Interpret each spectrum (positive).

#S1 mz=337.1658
{207.066, 100} <C11H11O4+>
{217.087, 42} <C13H13O3+>
{286.145, 33}
{275.127, 19}
{179.071, 17} <C10H11O3+>
{304.156, 11}
{208.071, 10}
{301.145, 9} <C18H21O4+ loss of 2 H2O>
{235.096, 9} <C13H15O4+>
{258.151, 8}
{218.091, 7}
{205.050, 7} <C11H9O4+>
{287.148, 7}
{175.040, 6} <C10H7O3+>
{209.079, 6}
{245.085, 6}
{335.181, 5}
{151.038, 5}
{203.068, 5}
{223.059, 5}
{174.071, 4}
{180.079, 4}
Identity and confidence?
Tentative composition C18H25O6+. Estimated probability 0.80. It comes off at 3.7 min.

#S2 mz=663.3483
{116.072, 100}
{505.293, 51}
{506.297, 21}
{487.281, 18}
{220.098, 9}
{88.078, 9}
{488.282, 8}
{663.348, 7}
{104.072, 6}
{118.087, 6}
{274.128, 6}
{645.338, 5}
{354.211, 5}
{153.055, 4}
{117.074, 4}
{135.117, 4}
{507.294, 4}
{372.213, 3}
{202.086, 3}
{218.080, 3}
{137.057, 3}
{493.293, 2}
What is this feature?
By mass alone: 118.087 C5H12NO2+, 116.072 C5H10NO2+, 104.072 C4H10NO2+. Candidate ion formulas, none certain: C41H47N2O6+ 0.09. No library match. It comes off at 3.7 min.

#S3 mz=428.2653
{116.071, 100} <C5H10NO2+>
{270.206, 26} <C15H28NO3+>
{88.077, 19} <C4H10NO+>
{271.208, 12}
{428.265, 11} <precursor>
{111.046, 9} <C6H7O2+>
{274.130, 7} <C12H20NO6+>
{221.117, 7}
{117.074, 7}
{220.100, 6} <C12H14NO3+>
{195.100, 6}
{97.066, 5} <C6H9O+>
{93.070, 5} <C7H9+>
{320.151, 5}
{123.042, 5}
{193.050, 5} <C10H9O4+>
{131.050, 5} <C9H7O+>
{153.055, 4} <C8H9O3+>
{256.133, 4}
{284.128, 4}
{216.129, 4}
{233.113, 4}
What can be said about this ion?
Tentative composition C22H38NO7+. Estimated probability 0.57. It comes off at 3.7 min.

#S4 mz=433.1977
{302.140, 100} <C17H20NO4+>
{320.150, 86} <C17H22NO5+>
{319.167, 78} <C17H23N2O4+>
{284.129, 62} <C17H18NO3+>
{286.145, 47} <C17H20NO3+>
{304.155, 43} <C17H22NO4+>
{321.179, 22}
{256.134, 22} <C16H18NO2+>
{258.150, 21} <C16H20NO2+>
{303.144, 21}
{303.172, 20} <C17H23N2O3+>
{321.154, 18}
{276.124, 16} <C15H18NO4+>
{305.159, 11}
{228.138, 11} <C15H18NO+>
{244.097, 8} <C14H14NO3+>
{285.134, 7}
{174.055, 6} <C10H8NO2+>
{274.144, 6} <C16H20NO3+>
{257.135, 4}
{259.148, 4}
{162.057, 4}
Which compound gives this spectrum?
Likely formula C22H28N2O7 ([M+H]+, ion C22H29N2O7+). Estimated probability 0.75. It comes off at 3.7 min.

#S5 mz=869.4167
{435.214, 100}
{321.182, 86} <C17H25N2O4+>
{436.217, 26}
{304.154, 19}
{322.185, 19}
{323.197, 10}
{437.226, 10}
{305.161, 3}
{417.199, 3}
{438.229, 2}
Annotation?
Tentative composition C44H61N4O14+. Another ion of the same compound would help confirm this. Estimated probability 0.55. It comes off at 3.8 min.

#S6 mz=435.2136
{304.156, 100} <C17H22NO4+>
{286.145, 100} <C17H20NO3+>
{321.182, 53} <C17H25N2O4+>
{287.149, 20}
{305.159, 19}
{258.150, 16} <C16H20NO2+>
{322.184, 11}
{292.119, 9} <C15H18NO5+>
{306.171, 8} <C17H24NO4+>
{303.173, 6} <C17H23N2O3+>
{260.167, 5} <C16H22NO2+>
{288.156, 5}
{323.198, 5} <C17H27N2O4+>
{276.160, 3}
{259.154, 2}
Best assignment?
[M+H]+ of C22H30N2O7; probably Himeic acid E, CC(CC(=O)NC(=O)c1c[nH]c(C=CCCCCCCCCC(=O)O)cc1=O)C(=O)O or a near isomer. Class: Fatty Acyls. Estimated probability 0.71. It comes off at 3.8 min.
Ranked candidates for C22H30N2O7 [M+H]+: Himeic acid E, CC(CC(=O)NC(=O)c1c[nH]c(C=CCCCCCCCCC(=O)O)cc1=O)C(=O)O (71%) | other (29%)

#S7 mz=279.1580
{205.088, 100} <C12H13O3+ loss of C4H10O>
{151.077, 22} <C9H11O2+>
{161.063, 14}
{121.064, 13} <C8H9O+>
{206.087, 12}
{123.081, 12} <C8H11O+>
{162.067, 12}
{117.069, 12} <C9H9+>
{145.067, 12} <C10H9O+>
{119.086, 10} <C9H11+>
{105.072, 10}
{169.104, 9}
{163.112, 9} <C11H15O+>
{125.062, 8}
{173.063, 8}
{133.099, 8}
{261.119, 7}
{81.073, 7}
{121.101, 7}
{159.111, 6}
{129.071, 6} <C10H9+>
{160.053, 6}
What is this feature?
Tentative composition C16H23O4+. This scan alone may not settle the call. Estimated probability 0.77. It comes off at 3.9 min.

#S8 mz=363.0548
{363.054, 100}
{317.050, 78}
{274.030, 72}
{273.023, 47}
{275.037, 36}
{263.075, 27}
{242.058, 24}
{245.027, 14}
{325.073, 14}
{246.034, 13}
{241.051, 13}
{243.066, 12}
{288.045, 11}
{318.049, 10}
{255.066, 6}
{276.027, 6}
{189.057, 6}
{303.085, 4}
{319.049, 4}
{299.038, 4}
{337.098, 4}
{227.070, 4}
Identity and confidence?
Likely iron adduct ion: FeC16H19O6+. Estimated probability 0.72. It comes off at 3.9 min.

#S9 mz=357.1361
{183.093, 100} <C12H11N2+>
{211.088, 69} <C13H11N2O+>
{357.136, 65} <precursor>
{147.056, 56} <C8H7N2O+>
{168.080, 14}
{286.099, 12} <C18H12N3O+ loss of C3H5NO>
{184.096, 11}
{212.091, 11}
{130.066, 10} <C9H8N+>
{312.114, 7} <C20H14N3O+ loss of CH3NO>
{340.112, 6} <C21H14N3O2+ loss of NH3>
{170.061, 6} <C11H8NO+>
{148.058, 5}
{339.128, 5} <C21H15N4O+ loss of H2O>
{169.082, 4}
{200.085, 4}
{299.096, 3}
{123.043, 2}
{153.093, 2}
Which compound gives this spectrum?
Likely formula C21H16N4O2 ([M+H]+, ion C21H17N4O2+). Estimated probability 0.84. It comes off at 4.0 min.
Ranked candidates for C21H16N4O2 [M+H]+: CC12NC(=O)C(Cc3c1[nH]c1ccccc31)n1c2nc2ccccc2c1=O (15%) | other (85%)

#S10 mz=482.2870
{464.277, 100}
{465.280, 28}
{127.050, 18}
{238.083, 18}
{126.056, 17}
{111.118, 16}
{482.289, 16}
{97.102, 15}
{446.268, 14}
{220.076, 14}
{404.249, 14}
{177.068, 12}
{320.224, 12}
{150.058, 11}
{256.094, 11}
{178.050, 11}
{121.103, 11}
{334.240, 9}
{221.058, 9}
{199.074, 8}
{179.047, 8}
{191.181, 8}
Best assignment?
Precursor loses H2O to 464.277, 2 H2O to 446.268. By mass alone: 121.103 C9H13+, 111.118 C8H15+, 97.102 C7H13+. Formula: undetermined. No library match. It comes off at 4.1 min.

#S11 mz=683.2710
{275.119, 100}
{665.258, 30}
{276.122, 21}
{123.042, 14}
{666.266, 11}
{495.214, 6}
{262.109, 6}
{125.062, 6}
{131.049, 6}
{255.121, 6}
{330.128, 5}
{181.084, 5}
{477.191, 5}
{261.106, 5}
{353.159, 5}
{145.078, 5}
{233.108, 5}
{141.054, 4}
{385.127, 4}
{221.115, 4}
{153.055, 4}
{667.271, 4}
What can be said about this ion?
Candidate ion formulas, none certain: C31H43N2O15+ 0.33. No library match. It comes off at 4.1 min.

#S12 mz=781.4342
{253.198, 100} <C19H25+>
{763.428, 43} <C41H63O13+ loss of H2O>
{205.071, 39} <C8H13O6+>
{187.061, 35} <C8H11O5+>
{254.201, 33}
{781.430, 29}
{271.207, 27} <C19H27O+>
{129.056, 27} <C6H9O3+>
{237.076, 27} <C12H13O5+>
{157.103, 23} <C12H13+>
{621.326, 21}
{395.302, 21} <C20H43O7+>
{764.429, 20}
{169.053, 17}
{85.031, 17}
{145.051, 17} <C6H9O4+>
{209.079, 15}
{147.064, 15}
{189.078, 14} <C8H13O5+>
{622.339, 14}
{351.133, 14} <C14H23O10+>
{159.115, 14}
What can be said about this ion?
Likely formula C41H64O14 ([M+H]+, ion C41H65O14+). Class: Steroids and steroid derivatives. Estimated probability 0.89. It comes off at 4.1 min.

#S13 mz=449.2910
{179.071, 100} <C10H11O3+>
{211.098, 44} <C11H15O4+>
{135.118, 22} <C10H15+>
{269.190, 9} <C19H25O+>
{447.287, 9}
{119.086, 8} <C9H11+>
{147.117, 8} <C11H15+>
{180.073, 8}
{133.101, 8} <C10H13+>
{212.100, 7}
{136.124, 6}
{107.086, 6} <C8H11+>
{109.100, 5}
{251.181, 5}
{270.192, 5}
{123.119, 5}
{221.192, 5} <C15H25O+>
{93.072, 4} <C7H9+>
{209.126, 4}
{203.179, 4}
{97.066, 4} <C6H9O+>
{205.083, 4}
Identity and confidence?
[M+H]+ of C26H40O6; best candidate, uncertain: COC(=O)C1=C(C)C(C)(CC=C(C)CCC=C(C)CCC(O)C(C)(C)O)C(O)=C(C)C1=O. Class: Prenol lipids. Estimated probability 0.59. It comes off at 4.3 min.
Ranked candidates for C26H40O6 [M+H]+: COC(=O)C1=C(C)C(C)(CC=C(C)CCC=C(C)CCC(O)C(C)(C)O)C(O)=C(C)C1=O (59%) | COC(=O)C1=C(C)C(C)(CC=C(C)CCC2C(C)(O)CCC(O)C2(C)C)C(=O)C(C)=C1O (7%) | other (34%)

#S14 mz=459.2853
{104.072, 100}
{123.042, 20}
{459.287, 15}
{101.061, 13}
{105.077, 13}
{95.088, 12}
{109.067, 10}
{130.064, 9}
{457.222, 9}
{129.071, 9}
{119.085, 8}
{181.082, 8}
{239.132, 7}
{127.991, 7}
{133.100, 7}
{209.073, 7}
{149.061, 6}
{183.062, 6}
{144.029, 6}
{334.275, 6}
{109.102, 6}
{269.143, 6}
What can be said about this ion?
By mass alone: 129.071 C10H9+, 109.102 C8H13+, 104.072 C4H10NO2+. Formula: undetermined. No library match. It comes off at 4.4 min.

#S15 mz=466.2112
{466.212, 100} <precursor>
{120.082, 14} <C8H10N+>
{219.149, 8} <C11H20N2NaO+>
{375.158, 6}
{191.124, 5}
{171.114, 4} <C8H15N2O2+>
{267.149, 4}
{125.060, 4} <C7H9O2+>
{209.078, 3}
{123.044, 3}
{121.084, 3}
{355.143, 3} <C21H20N2NaO2+>
{97.068, 3}
{193.087, 3} <C11H13O3+>
{247.142, 3} <C12H20N2NaO2+>
{237.114, 3}
{376.164, 3}
{295.150, 3} <C23H19+>
{332.184, 3}
{337.171, 2}
{396.133, 2} <C22H19N3NaO3+ loss of C5H10>
{181.085, 2} <C8H14NaO3+>
Best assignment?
Tentatively Puberulin, C=CC(C)(C)C12CC3C(=O)NC(Cc4ccccc4)C(=O)N3C1N(C(C)=O)c1ccccc12 or a related isomer (C27H29N3O3, [M+Na]+). Another ion of the same compound would help confirm this. Estimated probability 0.55. It comes off at 4.4 min.

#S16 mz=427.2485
{408.275, 100}
{200.093, 64}
{243.176, 59} <C17H23O+>
{151.040, 50} <C8H7O3+>
{111.118, 45} <C8H15+>
{226.218, 42}
{215.181, 37} <C16H23+>
{97.102, 36} <C7H13+>
{218.104, 29}
{182.082, 26}
{125.134, 23} <C9H17+>
{409.279, 20}
{225.165, 20} <C17H21+>
{390.265, 19}
{185.134, 17} <C14H17+>
{83.087, 17} <C6H11+>
{159.118, 16} <C12H15+>
{244.179, 16}
{69.072, 16}
{137.061, 16}
{250.218, 15}
{209.190, 15} <C14H25O+>
Which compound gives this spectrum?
Tentative composition C26H35O5+. This scan alone may not settle the call. Estimated probability 0.89. It comes off at 4.6 min.

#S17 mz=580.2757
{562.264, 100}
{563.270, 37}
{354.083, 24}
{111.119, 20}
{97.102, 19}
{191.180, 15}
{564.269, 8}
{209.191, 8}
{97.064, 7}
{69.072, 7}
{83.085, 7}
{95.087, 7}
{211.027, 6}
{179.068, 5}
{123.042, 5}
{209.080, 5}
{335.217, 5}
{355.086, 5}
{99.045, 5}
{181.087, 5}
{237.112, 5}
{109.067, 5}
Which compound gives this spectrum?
Precursor loses H2O to 562.264. By mass alone: 111.119 C8H15+, 97.102 C7H13+, 95.087 C7H11+. Formula: undetermined. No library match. It comes off at 4.7 min.

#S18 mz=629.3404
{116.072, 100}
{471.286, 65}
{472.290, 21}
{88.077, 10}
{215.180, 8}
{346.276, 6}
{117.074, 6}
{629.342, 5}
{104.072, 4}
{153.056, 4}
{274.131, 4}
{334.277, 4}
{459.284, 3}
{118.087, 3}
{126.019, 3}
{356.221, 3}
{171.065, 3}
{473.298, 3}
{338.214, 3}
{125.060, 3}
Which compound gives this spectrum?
By mass alone: 116.072 C5H10NO2+, 88.077 C4H10NO+. Formula: undetermined. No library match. It comes off at 4.7 min.

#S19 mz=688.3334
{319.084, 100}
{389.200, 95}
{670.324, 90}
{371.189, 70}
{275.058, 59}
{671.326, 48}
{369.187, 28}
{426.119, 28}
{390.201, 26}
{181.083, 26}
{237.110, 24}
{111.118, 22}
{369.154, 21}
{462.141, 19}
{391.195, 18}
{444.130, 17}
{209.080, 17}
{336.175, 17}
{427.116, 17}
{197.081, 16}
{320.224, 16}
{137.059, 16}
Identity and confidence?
Precursor loses H2O to 670.324. By mass alone: 111.118 C8H15+. Formula: undetermined. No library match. It comes off at 4.8 min.

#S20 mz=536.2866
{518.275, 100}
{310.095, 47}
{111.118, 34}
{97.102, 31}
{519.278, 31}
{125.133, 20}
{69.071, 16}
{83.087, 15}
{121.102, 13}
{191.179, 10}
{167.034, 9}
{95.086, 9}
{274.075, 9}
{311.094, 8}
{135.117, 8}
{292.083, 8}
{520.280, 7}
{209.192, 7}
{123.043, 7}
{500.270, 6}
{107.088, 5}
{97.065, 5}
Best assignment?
Precursor loses H2O to 518.275. By mass alone: 135.117 C10H15+, 125.133 C9H17+, 121.102 C9H13+, 111.118 C8H15+, 97.102 C7H13+, 95.086 C7H11+, 83.087 C6H11+, 69.071 C5H9+. Formula: undetermined. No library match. It comes off at 4.9 min.

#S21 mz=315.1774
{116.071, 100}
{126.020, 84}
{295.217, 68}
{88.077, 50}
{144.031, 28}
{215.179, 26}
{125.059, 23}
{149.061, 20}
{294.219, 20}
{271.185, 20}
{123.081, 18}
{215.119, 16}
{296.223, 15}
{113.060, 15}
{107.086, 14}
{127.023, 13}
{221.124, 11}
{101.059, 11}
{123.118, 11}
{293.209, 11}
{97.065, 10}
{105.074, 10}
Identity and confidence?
By mass alone: 123.118 C9H15+, 116.071 C5H10NO2+, 107.086 C8H11+, 88.077 C4H10NO+. Formula: undetermined. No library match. It comes off at 4.9 min.

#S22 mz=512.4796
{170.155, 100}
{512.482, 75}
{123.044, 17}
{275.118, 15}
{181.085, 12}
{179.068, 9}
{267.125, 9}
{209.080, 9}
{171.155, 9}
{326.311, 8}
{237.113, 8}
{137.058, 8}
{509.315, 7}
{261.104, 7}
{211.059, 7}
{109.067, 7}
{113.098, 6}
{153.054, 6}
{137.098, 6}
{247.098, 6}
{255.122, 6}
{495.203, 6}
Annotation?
By mass alone: 113.098 C7H13O+, 109.067 C7H9O+. Candidate ion formulas, none certain: C30H62N3O3+ 0.19. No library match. It comes off at 5.1 min.

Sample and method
Source: Penicillium brevicompactum
Instrument: impact HD
Preparation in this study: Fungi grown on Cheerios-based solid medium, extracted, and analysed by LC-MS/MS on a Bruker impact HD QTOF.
Medium: Cheerios-based medium
Material: fungal culture extract
Dataset: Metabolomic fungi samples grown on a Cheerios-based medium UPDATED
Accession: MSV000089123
